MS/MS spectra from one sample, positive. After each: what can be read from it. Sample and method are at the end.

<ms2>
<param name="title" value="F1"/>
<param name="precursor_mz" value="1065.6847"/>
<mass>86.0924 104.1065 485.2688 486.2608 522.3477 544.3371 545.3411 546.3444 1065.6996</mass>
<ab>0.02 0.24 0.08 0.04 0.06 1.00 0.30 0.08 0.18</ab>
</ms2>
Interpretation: The ion is C52H104N2NaO14P2+. Much of the strong signal is not assigned to this ion. Observed at 6.8 min.

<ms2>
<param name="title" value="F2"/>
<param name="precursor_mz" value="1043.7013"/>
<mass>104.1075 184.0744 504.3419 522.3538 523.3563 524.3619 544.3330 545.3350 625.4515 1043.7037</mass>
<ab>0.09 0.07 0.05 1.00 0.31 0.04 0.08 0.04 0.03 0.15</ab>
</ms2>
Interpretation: The ion is C52H105N2O14P2+. Much of the strong signal is not assigned to this ion. Observed at 6.8 min.

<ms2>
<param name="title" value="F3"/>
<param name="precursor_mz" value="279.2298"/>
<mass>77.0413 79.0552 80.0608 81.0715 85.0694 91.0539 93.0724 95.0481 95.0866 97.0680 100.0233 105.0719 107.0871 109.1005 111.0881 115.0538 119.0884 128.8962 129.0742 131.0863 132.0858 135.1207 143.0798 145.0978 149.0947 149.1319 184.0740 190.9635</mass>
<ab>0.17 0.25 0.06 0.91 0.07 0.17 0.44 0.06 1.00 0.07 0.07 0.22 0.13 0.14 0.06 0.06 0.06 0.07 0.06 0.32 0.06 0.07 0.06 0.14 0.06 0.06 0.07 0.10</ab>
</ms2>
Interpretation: The ion is C18H31O2+. This scan alone may not settle the call. Much of the strong signal is not assigned to this ion. Observed at 6.8 min.

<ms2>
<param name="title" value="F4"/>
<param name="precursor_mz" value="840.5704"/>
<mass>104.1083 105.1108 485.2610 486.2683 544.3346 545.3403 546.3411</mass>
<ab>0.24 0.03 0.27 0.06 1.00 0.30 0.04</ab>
<annotation>"" "" "" "" "C26H52NNaO7P+" "" ""</annotation>
</ms2>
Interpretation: A weak lead: PC 36:2;O2, C44H84NO10P, [M+Na]+. Another ion of the same compound would help confirm this. Observed at 6.8 min.

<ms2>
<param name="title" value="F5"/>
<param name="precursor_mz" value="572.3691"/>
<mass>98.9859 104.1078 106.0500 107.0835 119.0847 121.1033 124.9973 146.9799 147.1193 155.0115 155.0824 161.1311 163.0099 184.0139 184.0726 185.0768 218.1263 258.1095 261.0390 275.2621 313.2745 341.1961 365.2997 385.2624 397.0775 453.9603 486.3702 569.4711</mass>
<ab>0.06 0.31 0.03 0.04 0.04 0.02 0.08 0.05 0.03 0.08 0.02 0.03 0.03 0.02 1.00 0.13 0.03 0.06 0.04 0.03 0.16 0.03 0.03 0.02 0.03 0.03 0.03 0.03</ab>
<annotation>"" "C5H14NO+" "" "" "" "" "" "" "" "" "" "" "" "" "" "" "" "C8H21NO6P+" "" "" "C19H37O3+" "" "" "" "" "" "" ""</annotation>
</ms2>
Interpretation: A weak lead: LPC 22:4, C30H54NO7P, [M+H]+. Observed at 6.8 min.

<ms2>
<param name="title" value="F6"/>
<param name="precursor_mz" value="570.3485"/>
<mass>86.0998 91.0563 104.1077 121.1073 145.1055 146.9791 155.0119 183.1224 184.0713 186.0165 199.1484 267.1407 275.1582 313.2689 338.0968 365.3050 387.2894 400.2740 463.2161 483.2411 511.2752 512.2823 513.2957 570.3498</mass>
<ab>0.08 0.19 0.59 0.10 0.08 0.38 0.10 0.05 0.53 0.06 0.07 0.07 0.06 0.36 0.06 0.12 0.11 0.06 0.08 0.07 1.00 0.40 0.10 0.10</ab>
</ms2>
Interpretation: The ion is C28H54NNaO7P+. Observed at 6.9 min.

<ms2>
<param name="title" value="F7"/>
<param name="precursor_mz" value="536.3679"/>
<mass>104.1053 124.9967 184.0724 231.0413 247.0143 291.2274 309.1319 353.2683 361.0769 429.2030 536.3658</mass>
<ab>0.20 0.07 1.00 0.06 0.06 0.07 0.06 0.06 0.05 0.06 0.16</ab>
<annotation>"" "" "" "C9H12O5P+" "" "" "" "C21H37O4+" "" "" "C27H55NO7P+ precursor"</annotation>
</ms2>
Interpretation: A weak lead: LPC 19:1, C27H54NO7P, [M+H]+. Observed at 7.1 min.

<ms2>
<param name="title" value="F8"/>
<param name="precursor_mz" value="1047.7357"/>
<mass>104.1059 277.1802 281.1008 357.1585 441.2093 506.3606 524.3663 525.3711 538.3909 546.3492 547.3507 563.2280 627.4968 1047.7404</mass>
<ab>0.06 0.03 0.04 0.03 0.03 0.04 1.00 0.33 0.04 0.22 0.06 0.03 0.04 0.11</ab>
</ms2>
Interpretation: The ion is C52H109N2O14P2+. Much of the strong signal is not assigned to this ion. Observed at 7.2 min.

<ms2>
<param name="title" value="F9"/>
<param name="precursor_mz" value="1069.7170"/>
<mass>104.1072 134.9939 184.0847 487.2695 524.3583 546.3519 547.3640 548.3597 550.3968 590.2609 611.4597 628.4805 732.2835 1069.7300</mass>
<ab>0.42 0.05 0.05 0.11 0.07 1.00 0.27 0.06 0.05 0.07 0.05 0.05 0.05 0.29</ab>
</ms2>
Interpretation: The ion is C52H108N2NaO14P2+. Much of the strong signal is not assigned to this ion. Observed at 7.3 min.

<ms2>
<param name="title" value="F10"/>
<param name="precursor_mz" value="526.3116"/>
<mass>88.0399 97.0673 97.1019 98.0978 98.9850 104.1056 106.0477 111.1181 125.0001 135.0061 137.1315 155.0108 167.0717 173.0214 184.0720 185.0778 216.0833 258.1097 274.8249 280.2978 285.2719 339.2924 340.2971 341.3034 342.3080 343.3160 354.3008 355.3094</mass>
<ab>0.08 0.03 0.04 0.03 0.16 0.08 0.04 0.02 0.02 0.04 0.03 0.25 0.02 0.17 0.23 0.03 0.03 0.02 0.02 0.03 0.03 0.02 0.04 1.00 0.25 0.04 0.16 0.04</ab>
<annotation>"C3H6NO2+" "" "C7H13+" "" "H4O4P+" "" "" "" "" "" "" "C3H8O5P+" "" "C3H10O6P+" "" "" "" "" "" "" "" "" "" "C21H41O3+" "" "" "C21H40NO3+" ""</annotation>
</ms2>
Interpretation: A weak lead: LPS 18:0, C24H48NO9P, [M+H]+. Observed at 7.5 min.

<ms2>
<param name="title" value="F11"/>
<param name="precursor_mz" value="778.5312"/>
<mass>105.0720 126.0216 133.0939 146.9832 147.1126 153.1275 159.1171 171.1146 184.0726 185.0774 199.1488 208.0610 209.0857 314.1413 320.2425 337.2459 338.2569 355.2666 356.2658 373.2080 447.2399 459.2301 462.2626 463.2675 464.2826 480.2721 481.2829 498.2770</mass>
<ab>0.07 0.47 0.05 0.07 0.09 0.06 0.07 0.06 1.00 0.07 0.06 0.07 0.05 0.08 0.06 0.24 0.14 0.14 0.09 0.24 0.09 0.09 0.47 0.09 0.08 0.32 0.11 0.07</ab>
<annotation>"" "" "" "" "" "C10H17O+" "C12H15+" "" "" "" "C15H19+" "C10H10NO4+" "" "" "C16H34NO5+" "" "" "" "" "" "" "" "C22H41NO7P+" "" "" "C22H43NO8P+" "" ""</annotation>
</ms2>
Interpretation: A weak lead: PC 36:6, C44H76NO8P, [M+H]+. Observed at 8.2 min.

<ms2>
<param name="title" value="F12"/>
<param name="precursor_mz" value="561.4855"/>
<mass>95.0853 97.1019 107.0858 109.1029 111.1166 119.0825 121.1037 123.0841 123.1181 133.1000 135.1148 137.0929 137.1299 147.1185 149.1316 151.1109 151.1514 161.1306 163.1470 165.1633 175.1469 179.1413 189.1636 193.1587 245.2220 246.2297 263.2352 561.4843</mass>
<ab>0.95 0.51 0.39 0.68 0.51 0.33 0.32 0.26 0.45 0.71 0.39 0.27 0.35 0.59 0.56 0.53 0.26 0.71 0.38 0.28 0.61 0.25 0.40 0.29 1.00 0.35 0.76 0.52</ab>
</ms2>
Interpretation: The ion is C36H65O4+. This scan alone may not settle the call. Observed at 8.4 min.

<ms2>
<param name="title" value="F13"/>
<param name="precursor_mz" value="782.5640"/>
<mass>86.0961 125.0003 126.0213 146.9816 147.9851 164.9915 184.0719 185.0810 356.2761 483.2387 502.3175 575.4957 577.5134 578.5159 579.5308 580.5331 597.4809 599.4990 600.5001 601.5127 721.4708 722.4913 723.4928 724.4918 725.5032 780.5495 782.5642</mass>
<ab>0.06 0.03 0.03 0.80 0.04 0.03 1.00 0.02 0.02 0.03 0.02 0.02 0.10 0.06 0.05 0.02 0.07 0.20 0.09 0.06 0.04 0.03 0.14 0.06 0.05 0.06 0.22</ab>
<annotation>"C5H12N+" "" "" "C2H5NaO4P+" "" "" "" "" "" "" "" "" "" "C36H68NO4+" "C35H72NaO4+" "" "" "C37H68NaO4+" "" "" "" "" "C39H73NaO8P+ (loss of C3H9N)" "C38H72NNaO8P+ (loss of C4H10)" "" "" "C42H82NNaO8P+ precursor"</annotation>
</ms2>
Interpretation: Tentative composition C42H82NNaO8P+. Observed at 8.4 min.

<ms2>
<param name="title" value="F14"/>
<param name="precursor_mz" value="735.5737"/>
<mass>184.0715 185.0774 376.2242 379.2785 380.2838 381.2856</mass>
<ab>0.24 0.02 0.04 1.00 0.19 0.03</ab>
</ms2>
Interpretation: The ion is C42H80NaO8+. Observed at 8.4 min.

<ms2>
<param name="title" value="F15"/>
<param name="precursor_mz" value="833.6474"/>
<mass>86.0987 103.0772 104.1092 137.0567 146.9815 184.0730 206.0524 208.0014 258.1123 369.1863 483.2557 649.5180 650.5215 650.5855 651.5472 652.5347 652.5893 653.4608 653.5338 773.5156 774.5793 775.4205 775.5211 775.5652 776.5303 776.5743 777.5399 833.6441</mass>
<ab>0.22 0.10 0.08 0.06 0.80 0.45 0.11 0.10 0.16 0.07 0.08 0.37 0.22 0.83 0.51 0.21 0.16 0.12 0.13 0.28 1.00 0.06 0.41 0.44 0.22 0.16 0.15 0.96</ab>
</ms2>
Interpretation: Neutral losses: C3H9N to 774.5793. Observed at 8.4 min.

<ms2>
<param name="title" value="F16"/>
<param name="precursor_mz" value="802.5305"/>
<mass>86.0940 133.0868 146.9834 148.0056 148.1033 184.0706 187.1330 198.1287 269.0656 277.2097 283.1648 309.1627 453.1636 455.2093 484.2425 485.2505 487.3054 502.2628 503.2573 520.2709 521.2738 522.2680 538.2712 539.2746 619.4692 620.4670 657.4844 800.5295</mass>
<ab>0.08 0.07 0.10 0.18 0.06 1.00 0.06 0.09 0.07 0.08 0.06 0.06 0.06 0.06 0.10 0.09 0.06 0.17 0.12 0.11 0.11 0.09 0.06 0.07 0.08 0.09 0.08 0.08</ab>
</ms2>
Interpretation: The ion is C46H77NO8P+. This scan alone may not settle the call. Observed at 8.5 min.

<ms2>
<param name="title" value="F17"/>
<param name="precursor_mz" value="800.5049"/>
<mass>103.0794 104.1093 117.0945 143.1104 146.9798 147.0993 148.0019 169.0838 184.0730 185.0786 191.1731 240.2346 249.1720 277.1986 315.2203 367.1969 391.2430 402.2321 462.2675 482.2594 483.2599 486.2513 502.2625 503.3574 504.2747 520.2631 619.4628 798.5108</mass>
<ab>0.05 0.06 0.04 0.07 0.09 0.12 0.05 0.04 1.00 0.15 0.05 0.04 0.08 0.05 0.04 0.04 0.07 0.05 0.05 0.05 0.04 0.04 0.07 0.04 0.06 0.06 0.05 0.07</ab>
<annotation>"" "" "" "" "" "" "" "" "" "" "" "" "" "" "" "" "C30H31+" "" "" "" "" "" "" "C27H51O8+" "C24H43NO8P+" "" "" ""</annotation>
</ms2>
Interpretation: Tentative composition C42H75NO11P+. Observed at 8.7 min.

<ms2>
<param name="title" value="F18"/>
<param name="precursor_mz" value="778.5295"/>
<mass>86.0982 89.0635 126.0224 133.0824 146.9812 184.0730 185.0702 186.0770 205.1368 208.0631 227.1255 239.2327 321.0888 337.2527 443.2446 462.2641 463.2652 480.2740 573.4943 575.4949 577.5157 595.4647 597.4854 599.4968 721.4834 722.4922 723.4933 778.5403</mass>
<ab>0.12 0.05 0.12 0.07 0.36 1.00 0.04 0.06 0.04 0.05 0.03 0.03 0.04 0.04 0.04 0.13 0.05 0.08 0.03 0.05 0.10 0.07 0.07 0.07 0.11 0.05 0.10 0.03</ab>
<annotation>"" "" "" "" "C2H5NaO4P+" "" "" "" "" "" "" "" "" "C24H33O+" "" "C22H41NO7P+" "" "C22H43NO8P+" "" "" "" "" "" "" "" "" "" "C42H78NNaO8P+ precursor"</annotation>
</ms2>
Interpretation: Tentative composition C42H78NNaO8P+. Observed at 8.8 min.

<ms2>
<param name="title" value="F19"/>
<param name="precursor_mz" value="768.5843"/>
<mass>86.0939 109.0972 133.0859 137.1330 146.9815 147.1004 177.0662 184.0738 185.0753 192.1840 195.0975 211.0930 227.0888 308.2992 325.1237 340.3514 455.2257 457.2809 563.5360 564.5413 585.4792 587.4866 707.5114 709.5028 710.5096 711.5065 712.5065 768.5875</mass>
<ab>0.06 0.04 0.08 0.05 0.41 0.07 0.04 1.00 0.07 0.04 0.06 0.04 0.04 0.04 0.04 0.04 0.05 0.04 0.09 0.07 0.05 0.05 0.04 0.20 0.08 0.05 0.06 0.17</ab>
<annotation>"" "" "" "C10H17+" "" "" "" "" "" "" "" "" "" "" "" "" "" "" "" "" "" "" "" "" "C40H73NO7P+ (loss of C4H10)" "" "" "C44H83NO7P+ precursor"</annotation>
</ms2>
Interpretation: Likely formula C44H82NO7P ([M+H]+, ion C44H83NO7P+). Observed at 8.8 min.

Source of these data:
Species: Mus musculus
Mass spectrometer: maXis 4G
Sample: material: ileum; extract: methanol-water (7:3); treatment: glycocholic acid gavage
Dataset: Bile acids gavage experiment
